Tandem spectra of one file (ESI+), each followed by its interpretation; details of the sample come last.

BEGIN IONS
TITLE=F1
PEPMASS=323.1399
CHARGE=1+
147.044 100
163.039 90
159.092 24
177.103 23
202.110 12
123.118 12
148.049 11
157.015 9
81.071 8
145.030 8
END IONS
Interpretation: Tentative composition C19H19N2O3+. Confidence 0.77. Observed at 3.2 min.
Ranked candidates for C19H18N2O3 [M+H]+: N-(p-Coumaroyl) serotonin, O=C(C=Cc1ccc(O)cc1)NCCc1c[nH]c2ccc(O)cc12 14%; O=C(C=Cc1ccc(O)c(O)c1)NCCc1c[nH]c2ccccc12 6%; something else 80%
Peaks: 147.044 = C9H7O2+; 159.092 = C10H11N2+; 163.039 = C9H7O3+; 177.103 = C10H13N2O+; 202.110 = C12H14N2O+•

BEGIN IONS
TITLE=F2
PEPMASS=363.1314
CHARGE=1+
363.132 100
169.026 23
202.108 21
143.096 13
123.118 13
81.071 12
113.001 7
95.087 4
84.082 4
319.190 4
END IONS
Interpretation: Tentative composition C19H20N2NaO4+. Confidence 0.55. Observed at 3.6 min.
Peaks: 84.082 = C5H10N+; 95.087 = C7H11+; 169.026 = C9H6NaO2+; 202.108 = C9H16NO4+; 363.132 = precursor

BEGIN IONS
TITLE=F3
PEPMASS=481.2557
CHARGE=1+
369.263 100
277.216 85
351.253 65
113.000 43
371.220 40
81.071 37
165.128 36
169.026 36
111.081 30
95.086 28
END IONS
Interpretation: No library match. No confident formula. By mass alone: 165.128 C11H17O+, 111.081 C7H11O+, 95.086 C7H11+, 81.071 C6H9+. Observed at 4.2 min.

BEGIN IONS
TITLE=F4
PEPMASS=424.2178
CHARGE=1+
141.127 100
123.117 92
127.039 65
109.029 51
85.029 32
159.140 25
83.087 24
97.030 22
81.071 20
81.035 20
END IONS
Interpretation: Tentative composition C18H34NO10+. This ion alone may not settle the call. Confidence 0.63. Observed at 3.1 min.
Peaks: 85.029 = C4H5O2+; 109.029 = C6H5O2+; 123.117 = C9H15+; 127.039 = C6H7O3+; 141.127 = C9H17O+

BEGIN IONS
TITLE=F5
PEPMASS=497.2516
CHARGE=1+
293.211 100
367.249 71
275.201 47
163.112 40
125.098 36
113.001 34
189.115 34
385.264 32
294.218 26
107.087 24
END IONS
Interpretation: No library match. No confident formula. By mass alone: 163.112 C11H15O+. Observed at 3.5 min.

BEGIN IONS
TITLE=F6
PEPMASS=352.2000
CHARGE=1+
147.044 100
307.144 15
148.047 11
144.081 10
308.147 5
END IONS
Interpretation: Tentative composition C21H26N3O2+. Confidence 0.73. Observed at 3.9 min.
Peaks: 144.081 = C10H10N+; 147.044 = C9H7O2+; 307.144 = C19H19N2O2+ (loss of C2H7N)

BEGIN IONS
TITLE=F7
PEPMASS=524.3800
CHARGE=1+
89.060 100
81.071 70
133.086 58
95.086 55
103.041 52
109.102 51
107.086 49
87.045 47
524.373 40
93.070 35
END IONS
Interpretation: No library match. Tentative formulas, best first: C26H54NO9+ 0.48. By mass alone: 133.086 C6H13O3+, 109.102 C8H13+, 107.086 C8H11+, 95.086 C7H11+, 93.070 C7H9+, 89.060 C4H9O2+, 87.045 C4H7O2+, 81.071 C6H9+. Possible markers: 133.086 (polyethylene glycol unit), 89.060 (polyethylene glycol unit). Observed at 5.8 min.

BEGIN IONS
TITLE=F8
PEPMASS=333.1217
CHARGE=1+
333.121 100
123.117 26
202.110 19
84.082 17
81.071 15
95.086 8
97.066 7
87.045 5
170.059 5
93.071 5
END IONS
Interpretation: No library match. No confident formula. By mass alone: 123.117 C9H15+, 95.086 C7H11+. Observed at 3.5 min.

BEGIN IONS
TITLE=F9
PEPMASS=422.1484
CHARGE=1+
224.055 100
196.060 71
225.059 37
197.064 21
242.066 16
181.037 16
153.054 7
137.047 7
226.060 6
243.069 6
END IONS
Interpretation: [M+NH4]+ of C16H21NO11; a weak lead is COc1ccc2c(c1OC)OC(OC1OC(CO)C(O)C(O)C1O)C(=O)N2O or something close to it. The selected precursor is its M+1 isotope peak. Confidence 0.61. Observed at 2.1 min.

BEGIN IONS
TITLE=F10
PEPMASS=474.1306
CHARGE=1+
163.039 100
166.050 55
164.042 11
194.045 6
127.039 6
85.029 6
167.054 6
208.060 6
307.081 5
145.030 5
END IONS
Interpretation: Reads as metal adduct ion. Confidence 0.51. Observed at 2.6 min.

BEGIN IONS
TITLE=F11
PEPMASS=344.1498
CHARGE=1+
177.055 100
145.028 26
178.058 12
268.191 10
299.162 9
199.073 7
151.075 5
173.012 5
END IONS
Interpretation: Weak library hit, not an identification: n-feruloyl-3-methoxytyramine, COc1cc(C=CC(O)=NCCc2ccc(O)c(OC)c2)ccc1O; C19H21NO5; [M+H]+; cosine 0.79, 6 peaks. No confident formula. Observed at 3.2 min.

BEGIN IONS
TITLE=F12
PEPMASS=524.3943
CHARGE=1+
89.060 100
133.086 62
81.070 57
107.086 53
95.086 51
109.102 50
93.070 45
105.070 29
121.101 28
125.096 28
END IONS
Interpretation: Ion C30H54NO6+, likely [M+NH4]+ of C30H50O6; structure open. Confidence 0.81. Observed at 5.7 min.
Peaks: 81.070 = C6H9+; 93.070 = C7H9+; 95.086 = C7H11+; 105.070 = C8H9+; 107.086 = C8H11+; 109.102 = C8H13+; 121.101 = C9H13+; 125.096 = C8H13O+

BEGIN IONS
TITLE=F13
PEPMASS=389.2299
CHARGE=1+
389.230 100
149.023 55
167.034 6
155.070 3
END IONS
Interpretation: Tentative composition C21H34NaO5+. This ion alone may not settle the call. Confidence 0.86. Observed at 4.7 min.
Peaks: 149.023 = C8H5O3+; 155.070 = C8H11O3+; 167.034 = C8H7O4+; 389.230 = precursor

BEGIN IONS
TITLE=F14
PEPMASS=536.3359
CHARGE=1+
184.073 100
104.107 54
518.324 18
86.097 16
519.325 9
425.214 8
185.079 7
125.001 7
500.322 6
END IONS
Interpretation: Tentatively the lipid LPC 18:2;O (C26H50NO8P, [M+H]+). Confidence 0.93. Observed at 4.4 min.
Peaks: 86.097 = C5H12N+; 104.107 = C5H14NO+; 184.073 = C5H15NO4P+; 518.324 = C26H49NO7P+ (loss of H2O)

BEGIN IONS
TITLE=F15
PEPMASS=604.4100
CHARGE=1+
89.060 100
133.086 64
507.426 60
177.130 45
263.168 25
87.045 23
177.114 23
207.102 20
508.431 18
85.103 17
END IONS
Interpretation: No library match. No confident formula. By mass alone: 133.086 C6H13O3+, 89.060 C4H9O2+, 87.045 C4H7O2+. Possible markers: 133.086 (polyethylene glycol unit), 89.060 (polyethylene glycol unit). Observed at 6.2 min.

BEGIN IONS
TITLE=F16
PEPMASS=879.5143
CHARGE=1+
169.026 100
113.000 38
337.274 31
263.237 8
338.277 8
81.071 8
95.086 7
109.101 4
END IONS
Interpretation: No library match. No confident formula. By mass alone: 95.086 C7H11+, 81.071 C6H9+. Observed at 5.3 min.

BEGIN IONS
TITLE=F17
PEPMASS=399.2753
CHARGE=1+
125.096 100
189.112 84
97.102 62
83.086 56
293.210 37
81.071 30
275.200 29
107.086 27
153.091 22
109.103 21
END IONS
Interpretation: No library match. No confident formula. By mass alone: 125.096 C8H13O+, 107.086 C8H11+, 97.102 C7H13+, 83.086 C6H11+, 81.071 C6H9+. Observed at 4.4 min.

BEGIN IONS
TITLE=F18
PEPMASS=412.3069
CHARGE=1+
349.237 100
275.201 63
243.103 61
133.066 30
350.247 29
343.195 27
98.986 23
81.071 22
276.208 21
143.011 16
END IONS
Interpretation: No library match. No confident formula. Observed at 4.7 min.

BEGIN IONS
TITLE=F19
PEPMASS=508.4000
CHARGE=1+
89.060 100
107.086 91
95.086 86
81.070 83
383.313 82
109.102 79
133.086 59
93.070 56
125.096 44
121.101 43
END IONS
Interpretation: Ion C30H54NO5+, likely [M+NH4]+ of C30H50O5; structure open. Confidence 0.85. Observed at 5.8 min.
Peaks: 81.070 = C6H9+; 93.070 = C7H9+; 95.086 = C7H11+; 107.086 = C8H11+; 109.102 = C8H13+; 121.101 = C9H13+; 125.096 = C8H13O+

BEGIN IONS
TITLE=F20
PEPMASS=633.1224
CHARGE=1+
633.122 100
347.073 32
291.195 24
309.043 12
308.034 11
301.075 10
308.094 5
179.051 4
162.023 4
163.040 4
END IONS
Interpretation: Tentative composition C30H26NaO14+. Observed at 3.2 min.

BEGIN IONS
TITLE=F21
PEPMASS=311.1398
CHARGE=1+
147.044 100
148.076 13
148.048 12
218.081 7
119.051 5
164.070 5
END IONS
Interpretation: Tentative composition C18H19N2O3+. Confidence 0.54. Observed at 3.5 min.
Peaks: 147.044 = C9H7O2+; 148.076 = C9H10NO+; 164.070 = C9H10NO2+; 218.081 = C12H12NO3+ (loss of C6H7N)

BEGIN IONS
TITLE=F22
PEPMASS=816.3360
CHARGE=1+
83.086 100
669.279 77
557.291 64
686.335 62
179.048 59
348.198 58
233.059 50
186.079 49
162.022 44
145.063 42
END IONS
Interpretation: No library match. No confident formula. By mass alone: 83.086 C6H11+. Observed at 3.5 min.

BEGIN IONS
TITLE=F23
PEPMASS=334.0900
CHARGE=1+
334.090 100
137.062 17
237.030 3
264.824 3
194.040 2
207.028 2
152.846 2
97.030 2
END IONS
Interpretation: Tentative composition C14H17NNaO7+. This ion alone may not settle the call. Observed at 1.1 min.

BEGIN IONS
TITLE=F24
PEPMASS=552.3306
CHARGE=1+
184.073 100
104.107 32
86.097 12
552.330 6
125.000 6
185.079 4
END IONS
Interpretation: Tentatively the lipid LPC 18:2;O2 (C26H50NO9P, [M+H]+). Confidence 0.91. Observed at 4.0 min.
Peaks: 86.097 = C5H12N+; 104.107 = C5H14NO+; 125.000 = C2H6O4P+; 184.073 = C5H15NO4P+; 552.330 = precursor

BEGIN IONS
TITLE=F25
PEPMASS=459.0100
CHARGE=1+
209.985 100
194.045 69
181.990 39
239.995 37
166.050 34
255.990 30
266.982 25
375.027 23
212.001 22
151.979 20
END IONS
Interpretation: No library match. No confident formula. Observed at 2.2 min.

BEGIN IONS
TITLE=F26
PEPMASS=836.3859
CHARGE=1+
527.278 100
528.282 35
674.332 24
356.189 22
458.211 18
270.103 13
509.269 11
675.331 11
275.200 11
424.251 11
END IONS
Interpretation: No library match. No confident formula. Mass differences fit C6H10O5 to 674.332. Observed at 3.5 min.

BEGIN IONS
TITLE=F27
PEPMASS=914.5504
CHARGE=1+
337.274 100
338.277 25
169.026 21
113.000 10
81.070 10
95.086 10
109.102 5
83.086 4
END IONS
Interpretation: Ion C44H86NO14P2+, likely [2M+NH4]+ of C22H41O7P; structure open. This ion alone may not settle the call. Confidence 0.90. Observed at 5.3 min.
Peaks: 81.070 = C6H9+; 83.086 = C6H11+; 95.086 = C7H11+; 109.102 = C8H13+; 113.000 = CH6O4P+; 169.026 = C4H10O5P+; 337.274 = C21H37O3+

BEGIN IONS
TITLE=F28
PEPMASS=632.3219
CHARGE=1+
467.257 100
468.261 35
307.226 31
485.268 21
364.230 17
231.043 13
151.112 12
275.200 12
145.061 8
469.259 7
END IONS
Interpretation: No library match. No confident formula. By mass alone: 151.112 C10H15O+, 145.061 C5H9N2O3+. Observed at 4.0 min.

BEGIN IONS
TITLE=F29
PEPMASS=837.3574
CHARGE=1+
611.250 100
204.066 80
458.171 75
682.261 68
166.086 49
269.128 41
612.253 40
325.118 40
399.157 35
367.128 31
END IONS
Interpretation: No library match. No confident formula. Observed at 3.2 min.

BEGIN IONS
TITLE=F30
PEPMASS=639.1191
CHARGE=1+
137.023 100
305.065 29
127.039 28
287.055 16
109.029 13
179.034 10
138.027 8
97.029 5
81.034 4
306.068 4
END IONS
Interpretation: Tentative composition C27H27O18+. Confidence 0.83. Observed at 2.4 min.
Peaks: 81.034 = C5H5O+; 97.029 = C5H5O2+; 109.029 = C6H5O2+; 127.039 = C6H7O3+; 137.023 = C7H5O3+; 179.034 = C9H7O4+; 287.055 = C15H11O6+; 305.065 = C15H13O7+

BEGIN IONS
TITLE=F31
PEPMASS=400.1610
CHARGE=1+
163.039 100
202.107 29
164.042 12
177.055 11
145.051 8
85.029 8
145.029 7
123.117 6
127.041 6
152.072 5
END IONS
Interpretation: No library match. No confident formula. By mass alone: 145.051 C7H5N4+, 123.117 C9H15+, 85.029 C4H5O2+. Observed at 1.8 min.

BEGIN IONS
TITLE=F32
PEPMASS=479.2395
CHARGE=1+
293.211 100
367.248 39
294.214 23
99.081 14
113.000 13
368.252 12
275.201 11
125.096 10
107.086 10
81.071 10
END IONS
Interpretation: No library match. No confident formula. By mass alone: 107.086 C8H11+, 99.081 C6H11O+, 81.071 C6H9+. Observed at 4.4 min.

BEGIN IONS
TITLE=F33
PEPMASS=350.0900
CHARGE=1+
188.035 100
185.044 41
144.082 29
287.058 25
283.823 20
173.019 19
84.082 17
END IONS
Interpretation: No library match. Tentative formulas, best first: C15H17N3O5P+ 0.17. By mass alone: 84.082 C5H10N+. Possible markers: 84.082 (lysine or pipecolate immonium). Observed at 1.3 min.

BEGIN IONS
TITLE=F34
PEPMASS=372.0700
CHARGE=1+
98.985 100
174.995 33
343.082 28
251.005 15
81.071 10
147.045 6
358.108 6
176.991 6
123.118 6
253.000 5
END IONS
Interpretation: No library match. No confident formula. Observed at 4.7 min.

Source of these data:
Organism or sample type: Zea mays
MS platform: Q-Exactive
Health: infected
Method: Q-Exactive LC-MS/MS
Dataset: 3D-Maize I
MassIVE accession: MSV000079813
